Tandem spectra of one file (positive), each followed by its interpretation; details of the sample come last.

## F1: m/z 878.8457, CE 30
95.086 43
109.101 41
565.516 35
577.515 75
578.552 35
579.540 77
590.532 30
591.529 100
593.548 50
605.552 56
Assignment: Small ions: 109.101 C8H13+, 95.086 C7H11+. RT = 1291 s

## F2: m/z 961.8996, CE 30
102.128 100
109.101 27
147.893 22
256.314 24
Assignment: The ion is C61H118NO6+. Likely class: Glycerolipids. The selected precursor is its M+1 isotope peak. RT = 1290 s

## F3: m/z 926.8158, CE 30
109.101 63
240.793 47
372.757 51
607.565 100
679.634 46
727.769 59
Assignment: Tentative composition C59H108NO6+. RT = 1273 s.
Assigned peaks: 109.101 C8H13+; 607.565 C39H75O4+; 727.769 C51H99O+

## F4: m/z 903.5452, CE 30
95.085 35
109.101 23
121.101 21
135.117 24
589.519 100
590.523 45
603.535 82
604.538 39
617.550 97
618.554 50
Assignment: Small ions: 135.117 C10H15+, 121.101 C9H13+, 109.101 C8H13+, 95.085 C7H11+. RT = 1275 s

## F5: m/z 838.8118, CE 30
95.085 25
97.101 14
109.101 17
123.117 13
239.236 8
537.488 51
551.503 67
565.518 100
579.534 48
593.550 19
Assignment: Small ions: 123.117 C9H15+, 109.101 C8H13+, 97.101 C7H13+, 95.085 C7H11+. RT = 1274 s

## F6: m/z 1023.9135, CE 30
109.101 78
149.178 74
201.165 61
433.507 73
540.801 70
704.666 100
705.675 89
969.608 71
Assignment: The ion is C66H120NO6+. The selected precursor is its M+1 isotope peak. RT = 1295 s

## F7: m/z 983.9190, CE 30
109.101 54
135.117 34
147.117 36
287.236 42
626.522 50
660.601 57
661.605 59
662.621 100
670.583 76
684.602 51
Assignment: Small ions: 147.117 C11H15+, 109.101 C8H13+. The spectrum may be mixed. RT = 1285 s

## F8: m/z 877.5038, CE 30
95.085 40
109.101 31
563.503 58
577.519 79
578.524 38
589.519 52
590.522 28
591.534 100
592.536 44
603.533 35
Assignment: Small ions: 109.101 C8H13+, 95.085 C7H11+. RT = 1273 s

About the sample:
Source: Caenorhabditis elegans
Mass spectrometer: Thermo Orbitrap ID-X Tribrid
Run details: genotype: wild type; medium: NGM plates with OP50, 51 mM NaCl; material: whole worms (day 1 adults); time: day 1 adult; method: positive mode lipidomics, C18; sample source: C.Elegans tissue
Dataset: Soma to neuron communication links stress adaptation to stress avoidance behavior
